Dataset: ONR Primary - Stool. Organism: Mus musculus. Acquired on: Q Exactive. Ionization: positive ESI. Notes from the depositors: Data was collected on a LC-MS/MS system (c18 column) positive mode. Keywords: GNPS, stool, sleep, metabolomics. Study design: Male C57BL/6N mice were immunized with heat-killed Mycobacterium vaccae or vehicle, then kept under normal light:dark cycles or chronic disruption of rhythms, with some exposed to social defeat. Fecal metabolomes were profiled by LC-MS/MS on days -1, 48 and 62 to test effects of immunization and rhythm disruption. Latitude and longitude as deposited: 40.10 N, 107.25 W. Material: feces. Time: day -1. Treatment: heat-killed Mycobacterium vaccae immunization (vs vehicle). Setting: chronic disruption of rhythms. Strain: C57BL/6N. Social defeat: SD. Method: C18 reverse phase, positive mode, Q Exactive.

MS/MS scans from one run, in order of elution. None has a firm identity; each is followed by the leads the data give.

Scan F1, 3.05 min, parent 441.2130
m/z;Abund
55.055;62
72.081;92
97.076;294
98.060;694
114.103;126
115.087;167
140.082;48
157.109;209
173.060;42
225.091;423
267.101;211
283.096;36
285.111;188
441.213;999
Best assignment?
Ion C23H29N4O5+, likely [M+H]+ of C23H28N4O5; structure open.
Assigned peaks: 55.055 C4H7+; 72.081 C4H10N+; 97.076 C5H9N2+; 98.060 C5H8NO+; 114.103 C5H12N3+; 115.087 C5H11N2O+; 140.082 C6H10N3O+; 157.109 C6H13N4O+; 173.060 C11H9O2+; 225.091 C15H13O2+; 267.101 C17H15O3+; 283.096 C17H15O4+; 285.111 C17H17O4+; 441.213 C23H29N4O5+ precursor
Structure candidates for C23H28N4O5 [M+H]+, most likely first: 0.13 N=C(N)NCCCCNC(=O)C1c2cc(CCC(=O)O)ccc2OC1c1ccc(O)cc1 (in silico); 0.03 N=C(N)NCCCCNC(=O)C1C(c2ccc(O)cc2)C(C(=O)O)C1c1ccc(O)cc1 (in silico); 0.84 other

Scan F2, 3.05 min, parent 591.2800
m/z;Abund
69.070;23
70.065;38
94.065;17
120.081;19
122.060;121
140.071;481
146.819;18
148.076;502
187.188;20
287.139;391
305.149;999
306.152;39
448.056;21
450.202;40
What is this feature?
Best ion formula, uncertain: C32H39N4O7+.
Assigned peaks: 122.060 C7H8NO+; 140.071 C7H10NO2+; 148.076 C9H10NO+; 287.139 C16H19N2O3+; 305.149 C16H21N2O4+; 450.202 C25H28N3O5+

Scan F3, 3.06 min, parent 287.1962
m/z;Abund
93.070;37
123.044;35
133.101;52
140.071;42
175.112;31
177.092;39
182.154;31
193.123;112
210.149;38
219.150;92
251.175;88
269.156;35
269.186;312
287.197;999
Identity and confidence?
Best ion formula, uncertain: C14H27N2O4+. A better scan would help confirm this.
Assigned peaks: 93.070 C7H9+; 123.044 C7H7O2+; 133.101 C10H13+; 140.071 C7H10NO2+; 175.112 C12H15O+; 182.154 C11H20NO+; 193.123 C12H17O2+ (loss of C2H10N2O2); 210.149 C12H20NO2+ (loss of C2H7NO2); 219.150 C13H19N2O+ (loss of CH8O3); 251.175 C14H23N2O2+ (loss of 2 H2O); 269.186 C14H25N2O3+ (loss of H2O); 287.197 C14H27N2O4+ precursor

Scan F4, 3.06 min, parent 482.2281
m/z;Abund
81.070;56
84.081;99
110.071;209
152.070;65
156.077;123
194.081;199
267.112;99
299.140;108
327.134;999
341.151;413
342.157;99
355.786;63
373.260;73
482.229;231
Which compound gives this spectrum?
Candidate ion formulas, none certain: C26H32N3O6+ 0.58. The first would be C26H31N3O6 as [M+H]+. Assuming C26H32N3O6+: peaks explained: 341.151 C19H21N2O4+, 327.134 C18H19N2O4+, 299.140 C17H19N2O3+, 267.112 C16H15N2O2+, 194.081 C10H12NO3+, 156.077 C6H10N3O2+, 152.070 C8H10NO2+, 110.071 C5H8N3+, 84.081 C5H10N+, 81.070 C6H9+.

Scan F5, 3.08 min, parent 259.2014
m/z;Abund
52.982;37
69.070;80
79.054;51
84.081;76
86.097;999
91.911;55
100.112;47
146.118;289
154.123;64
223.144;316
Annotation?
[M+H]+ of C13H26N2O3; probably Leu-leu-ome, COC(=O)C(CC(C)C)NC(=O)C(N)CC(C)C or a near isomer. Class: Carboxylic acids and derivatives.
Assigned peaks: 69.070 C5H9+; 79.054 C6H7+; 84.081 C5H10N+; 86.097 C5H12N+; 100.112 C6H14N+; 146.118 C7H16NO2+; 154.123 C9H16NO+
Structure candidates for C13H26N2O3 [M+H]+, most likely first: 0.50 Leu-leu-ome, COC(=O)C(CC(C)C)NC(=O)C(N)CC(C)C; 0.50 other

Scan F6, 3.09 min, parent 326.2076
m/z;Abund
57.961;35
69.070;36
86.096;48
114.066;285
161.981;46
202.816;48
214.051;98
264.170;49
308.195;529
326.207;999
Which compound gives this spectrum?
Best ion formula, uncertain: C16H28N3O4+. A better scan would help confirm this.

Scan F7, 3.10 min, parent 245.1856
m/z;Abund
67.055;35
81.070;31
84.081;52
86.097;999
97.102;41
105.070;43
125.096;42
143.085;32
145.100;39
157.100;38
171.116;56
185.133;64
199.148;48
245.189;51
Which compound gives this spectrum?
Ion C12H25N2O3+, likely [M+H]+ of C12H24N2O3; structure open. Class: Carboxylic acids and derivatives.
Assigned peaks: 84.081 C5H10N+; 86.097 C5H12N+; 97.102 C7H13+; 105.070 C8H9+; 125.096 C8H13O+

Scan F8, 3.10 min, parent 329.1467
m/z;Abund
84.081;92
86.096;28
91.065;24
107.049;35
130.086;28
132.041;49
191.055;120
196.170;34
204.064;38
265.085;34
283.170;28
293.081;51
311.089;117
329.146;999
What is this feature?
Best ion formula, uncertain: C16H22N2NaO4+. A better scan would help confirm this.
Assigned peaks: 84.081 C5H10N+; 86.096 C5H12N+; 107.049 C7H7O+; 130.086 C6H12NO2+; 132.041 C6H7NNaO+; 191.055 C8H10NNaO3+•; 204.064 C9H11NNaO3+; 329.146 C16H22N2NaO4+ precursor

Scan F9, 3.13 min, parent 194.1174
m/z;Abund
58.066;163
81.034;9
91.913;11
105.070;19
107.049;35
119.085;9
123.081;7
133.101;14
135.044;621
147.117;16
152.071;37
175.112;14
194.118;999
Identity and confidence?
Tentatively (4-carboxyphenyl)methyl-trimethylazanium, C[N+](C)(C)Cc1ccc(C(=O)O)cc1 (C11H16NO2, [M]+).
Assigned peaks: 58.066 C3H8N+; 107.049 C7H7O+ (loss of C4H9NO); 135.044 C8H7O2+ (loss of C3H9N); 152.071 C8H10NO2+ (loss of C3H6); 194.118 C11H16NO2+ precursor
Structure candidates for C11H16NO2 [M]+, most likely first: 0.57 (4-carboxyphenyl)methyl-trimethylazanium, C[N+](C)(C)Cc1ccc(C(=O)O)cc1; 0.06 (3-carboxyphenyl)methyl-trimethylazanium, C[N+](C)(C)Cc1cccc(C(=O)O)c1; 0.37 other

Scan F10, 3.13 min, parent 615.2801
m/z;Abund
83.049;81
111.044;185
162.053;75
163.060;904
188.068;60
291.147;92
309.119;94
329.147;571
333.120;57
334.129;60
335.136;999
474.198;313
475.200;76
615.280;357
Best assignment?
Best ion formula, uncertain: C32H40N4NaO7+. Another ion of the same compound would help confirm this.
Assigned peaks: 83.049 C5H7O+; 111.044 C6H7O2+; 162.053 C7H9NNaO2+; 163.060 C6H11O5+; 188.068 C9H11NNaO2+; 291.147 C17H20N2NaO+; 309.119 C13H17N4O5+; 329.147 C16H22N2NaO4+; 334.129 C17H20NO6+; 474.198 C25H29N3NaO5+; 615.280 C32H40N4NaO7+ precursor

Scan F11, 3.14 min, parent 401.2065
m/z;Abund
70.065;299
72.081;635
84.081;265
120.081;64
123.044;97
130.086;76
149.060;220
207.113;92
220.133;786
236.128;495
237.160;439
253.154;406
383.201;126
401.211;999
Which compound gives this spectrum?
Candidate ion formulas, none certain: C22H29N2O5+ 0.61. The first would be C22H28N2O5 as [M+H]+. Assuming C22H29N2O5+: peaks explained: 253.154 C13H21N2O3+, 237.160 C13H21N2O2+, 236.128 C13H18NO3+, 220.133 C13H18NO2+, 207.113 C11H15N2O2+, 149.060 C9H9O2+, 130.086 C6H12NO2+, 123.044 C7H7O2+, 120.081 C8H10N+, 84.081 C5H10N+, 72.081 C4H10N+, 70.065 C4H8N+.

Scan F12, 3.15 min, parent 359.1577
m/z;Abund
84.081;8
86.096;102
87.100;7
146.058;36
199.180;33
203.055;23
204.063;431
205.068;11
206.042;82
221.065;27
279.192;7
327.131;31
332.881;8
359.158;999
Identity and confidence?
Ion C17H24N2NaO5+, likely [M+Na]+ of C17H24N2O5; structure open.
Assigned peaks: 86.096 C5H12N+; 146.058 C7H9NNaO+; 204.063 C9H11NNaO3+; 206.042 C8H9NNaO4+; 327.131 C16H20N2NaO4+ (loss of CH4O); 359.158 C17H24N2NaO5+ precursor

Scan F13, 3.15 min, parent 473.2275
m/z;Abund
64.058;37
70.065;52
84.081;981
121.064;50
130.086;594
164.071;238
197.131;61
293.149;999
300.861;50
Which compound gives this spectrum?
Candidate ion formulas, none certain: C25H33N2O7+ 0.64. Assuming C25H33N2O7+: fragments: 293.149 C15H21N2O4+, 164.071 C9H10NO2+, 130.086 C6H12NO2+, 121.064 C8H9O+, 84.081 C5H10N+, 70.065 C4H8N+.

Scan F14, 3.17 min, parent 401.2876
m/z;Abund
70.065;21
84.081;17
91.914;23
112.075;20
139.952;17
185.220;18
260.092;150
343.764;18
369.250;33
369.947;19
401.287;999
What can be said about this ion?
Low-mass fragments fit 84.081 C5H10N+, 70.065 C4H8N+.

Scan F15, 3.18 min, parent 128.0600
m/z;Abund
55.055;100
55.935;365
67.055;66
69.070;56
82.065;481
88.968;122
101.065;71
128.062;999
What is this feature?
Low-mass fragments fit 82.065 C5H8N+, 67.055 C5H7+, 55.055 C4H7+.

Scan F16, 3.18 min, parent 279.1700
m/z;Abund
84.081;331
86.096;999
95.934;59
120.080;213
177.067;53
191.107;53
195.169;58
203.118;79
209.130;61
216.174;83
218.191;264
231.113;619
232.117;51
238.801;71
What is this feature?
Tentatively H-Ile-Phe, CCC(C)C(N)C(=O)NC(Cc1ccccc1)C(=O)O or a related isomer (C15H22N2O3, [M+H]+). Class: Carboxylic acids and derivatives.
Assigned peaks: 84.081 C5H10N+; 86.096 C5H12N+; 120.080 C8H10N+; 177.067 C9H9N2O2+; 191.107 C12H15O2+ (loss of C3H8N2O); 203.118 C12H15N2O+ (loss of C3H8O2); 231.113 C13H15N2O2+ (loss of C2H8O)
Structure candidates for C15H22N2O3 [M+H]+, most likely first: 0.15 H-Ile-Phe, CCC(C)C(N)C(=O)NC(Cc1ccccc1)C(=O)O; 0.04 H-Leu-Phe-OH, CC(C)CC(N)C(=O)NC(Cc1ccccc1)C(=O)O; 0.81 other

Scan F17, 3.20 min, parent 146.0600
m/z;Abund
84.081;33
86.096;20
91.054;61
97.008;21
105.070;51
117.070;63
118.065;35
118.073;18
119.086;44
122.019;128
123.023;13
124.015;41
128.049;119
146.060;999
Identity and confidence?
Composition C9H8NO+; not identified further.

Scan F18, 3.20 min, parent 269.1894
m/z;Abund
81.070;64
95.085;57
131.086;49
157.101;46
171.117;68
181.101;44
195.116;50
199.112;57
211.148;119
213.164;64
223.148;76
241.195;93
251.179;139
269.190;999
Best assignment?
Mass differences fit H2O to 251.179, CO to 241.195, C2H6O to 223.148. Low-mass fragments fit 171.117 C13H15+, 157.101 C12H13+, 131.086 C10H11+, 95.085 C7H11+, 81.070 C6H9+.

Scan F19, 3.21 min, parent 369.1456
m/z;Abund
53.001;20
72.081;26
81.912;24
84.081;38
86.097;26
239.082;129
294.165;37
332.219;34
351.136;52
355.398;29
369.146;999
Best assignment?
Mass differences fit H2O to 351.136. Low-mass fragments fit 86.097 C5H12N+, 84.081 C5H10N+, 72.081 C4H10N+. Often a marker: 86.097 (leucine or isoleucine immonium), 84.081 (lysine or pipecolate immonium); isomers are possible. Candidate ion formulas, none certain: C20H22ClN4O+ 0.08.

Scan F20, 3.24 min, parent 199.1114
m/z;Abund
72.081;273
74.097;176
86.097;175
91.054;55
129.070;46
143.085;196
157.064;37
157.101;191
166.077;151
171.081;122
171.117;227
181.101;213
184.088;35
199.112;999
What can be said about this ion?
Mass differences fit H2O to 181.101, CO to 171.117, C2H4 to 171.081, C2H2O to 157.101. Low-mass fragments fit 171.117 C13H15+, 157.101 C12H13+, 143.085 C11H11+, 129.070 C10H9+, 91.054 C7H7+, 74.097 C4H12N+. Often a marker: 91.054 (benzyl or tropylium); isomers are possible.

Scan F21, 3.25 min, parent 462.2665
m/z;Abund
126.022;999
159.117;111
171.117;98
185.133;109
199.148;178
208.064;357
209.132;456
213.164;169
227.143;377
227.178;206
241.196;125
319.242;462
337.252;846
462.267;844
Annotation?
Best ion formula, uncertain: C26H40NO4S+.
Assigned peaks: 126.022 C2H8NO3S+; 159.117 C12H15+; 171.117 C13H15+; 185.133 C14H17+; 199.148 C15H19+; 208.064 C7H14NO4S+; 209.132 C16H17+; 213.164 C16H21+; 227.143 C16H19O+; 227.178 C17H23+; 241.196 C18H25+; 319.242 C24H31+; 337.252 C24H33O+; 462.267 C26H40NO4S+ precursor

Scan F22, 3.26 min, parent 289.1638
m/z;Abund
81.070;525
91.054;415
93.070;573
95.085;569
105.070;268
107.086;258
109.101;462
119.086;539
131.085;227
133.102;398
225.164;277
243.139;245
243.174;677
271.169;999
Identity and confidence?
Ion C14H25O6+, likely [M+H]+ of C14H24O6; structure open. Another ion of the same compound would help confirm this.
Assigned peaks: 81.070 C6H9+; 91.054 C7H7+; 93.070 C7H9+; 95.085 C7H11+; 105.070 C8H9+; 107.086 C8H11+; 109.101 C8H13+; 119.086 C9H11+; 131.085 C10H11+; 133.102 C10H13+

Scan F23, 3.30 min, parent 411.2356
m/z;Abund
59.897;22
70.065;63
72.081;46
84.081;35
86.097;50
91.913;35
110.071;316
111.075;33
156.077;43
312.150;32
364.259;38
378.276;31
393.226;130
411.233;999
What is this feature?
Mass differences fit H2O to 393.226. Low-mass fragments fit 156.077 C6H10N3O2+, 110.071 C5H8N3+, 86.097 C5H12N+, 84.081 C5H10N+, 72.081 C4H10N+, 70.065 C4H8N+. Often a marker: 110.071 (histidine immonium), 86.097 (leucine or isoleucine immonium), 70.065 (proline immonium); isomers are possible. Candidate ion formulas, none certain: C18H31N6O5+ 0.12.

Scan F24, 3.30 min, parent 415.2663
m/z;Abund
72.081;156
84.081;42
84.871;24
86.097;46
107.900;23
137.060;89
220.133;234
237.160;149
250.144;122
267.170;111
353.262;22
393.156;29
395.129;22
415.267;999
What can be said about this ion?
Low-mass fragments fit 86.097 C5H12N+, 84.081 C5H10N+, 72.081 C4H10N+. Often a marker: 86.097 (leucine or isoleucine immonium), 84.081 (lysine or pipecolate immonium); isomers are possible.

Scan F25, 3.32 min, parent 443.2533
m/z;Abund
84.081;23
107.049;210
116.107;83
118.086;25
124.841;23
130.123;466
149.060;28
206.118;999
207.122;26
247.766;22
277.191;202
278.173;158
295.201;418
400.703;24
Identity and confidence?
Ion C25H35N2O5+, likely [M+H]+ of C25H34N2O5; structure open.
Assigned peaks: 107.049 C7H7O+; 116.107 C6H14NO+; 130.123 C7H16NO+; 206.118 C12H16NO2+; 277.191 C16H25N2O2+; 295.201 C16H27N2O3+
Structure candidates for C25H34N2O5 [M+H]+, most likely first: 0.18 O=C(CCc1ccc(O)cc1)NCCCN(CCCCO)C(=O)CCc1ccc(O)cc1 (in silico); 0.82 other

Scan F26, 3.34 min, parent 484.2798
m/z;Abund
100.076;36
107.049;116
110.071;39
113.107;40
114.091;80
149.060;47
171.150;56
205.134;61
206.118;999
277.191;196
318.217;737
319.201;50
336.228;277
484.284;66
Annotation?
Tentatively CC(=O)NCCCCN(CCCNC(=O)CCc1ccc(O)cc1)C(=O)CCc1ccc(O)cc1 (C27H37N3O5, [M+H]+). Class: Phenols.
Assigned peaks: 107.049 C7H7O+; 114.091 C6H12NO+; 149.060 C9H9O2+; 171.150 C9H19N2O+; 205.134 C12H17N2O+; 206.118 C12H16NO2+; 277.191 C16H25N2O2+; 318.217 C18H28N3O2+; 319.201 C18H27N2O3+; 336.228 C18H30N3O3+; 484.284 C27H38N3O5+ precursor
Structure candidates for C27H37N3O5 [M+H]+, most likely first: 0.66 CC(=O)NCCCCN(CCCNC(=O)CCc1ccc(O)cc1)C(=O)CCc1ccc(O)cc1; 0.34 other

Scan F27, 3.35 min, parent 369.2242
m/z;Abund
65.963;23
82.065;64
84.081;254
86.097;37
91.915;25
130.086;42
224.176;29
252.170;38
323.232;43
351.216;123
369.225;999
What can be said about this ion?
Low-mass fragments fit 130.086 C6H12NO2+, 86.097 C5H12N+, 84.081 C5H10N+, 82.065 C5H8N+. Often a marker: 84.081 (lysine or pipecolate immonium); isomers are possible.

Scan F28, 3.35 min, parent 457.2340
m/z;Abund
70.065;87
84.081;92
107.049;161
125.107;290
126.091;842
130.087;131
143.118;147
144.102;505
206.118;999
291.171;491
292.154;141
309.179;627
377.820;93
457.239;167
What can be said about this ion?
Best ion formula, uncertain: C25H33N2O6+.
Assigned peaks: 70.065 C4H8N+; 84.081 C5H10N+; 107.049 C7H7O+; 125.107 C7H13N2+; 126.091 C7H12NO+; 130.087 C6H12NO2+; 143.118 C7H15N2O+; 144.102 C7H14NO2+; 206.118 C12H16NO2+; 291.171 C16H23N2O3+; 292.154 C16H22NO4+; 457.239 C25H33N2O6+ precursor
Structure candidates for C25H32N2O6 [M+H]+, most likely first: 0.12 O=C(O)CCCN(CCCNC(=O)CCc1ccc(O)cc1)C(=O)CCc1ccc(O)cc1 (in silico); 0.88 other

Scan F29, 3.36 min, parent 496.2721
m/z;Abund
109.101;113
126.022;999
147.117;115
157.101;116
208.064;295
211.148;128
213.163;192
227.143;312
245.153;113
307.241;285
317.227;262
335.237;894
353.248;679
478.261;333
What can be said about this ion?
[M+H-H2O]+ of C26H43NO7S; probably CC(CCC(=O)NCCS(=O)(=O)O)C1CCC2C3C(O)CC4CC(=O)CCC4(C)C3CC(O)C12C or a near isomer. Class: Steroids and steroid derivatives.
Assigned peaks: 109.101 C8H13+; 126.022 C2H8NO3S+; 147.117 C11H15+; 157.101 C12H13+; 208.064 C7H14NO4S+; 211.148 C16H19+; 213.163 C16H21+; 227.143 C16H19O+; 245.153 C16H21O2+; 307.241 C23H31+; 317.227 C24H29+; 335.237 C24H31O+; 353.248 C24H33O2+; 478.261 C26H40NO5S+ (loss of H2O)
Structure candidates, most likely first: 0.19 CC(CCC(=O)NCCS(=O)(=O)O)C1CCC2C3C(O)CC4CC(=O)CCC4(C)C3CC(O)C12C as [M+H-H2O]+; 0.11 CC(CCC(=O)NCCS(=O)(=O)O)C1CCC2C3CCC4CC(=O)CCC4(C)C3=CC(O)C12C as [M+H]+ (in silico); 0.70 other
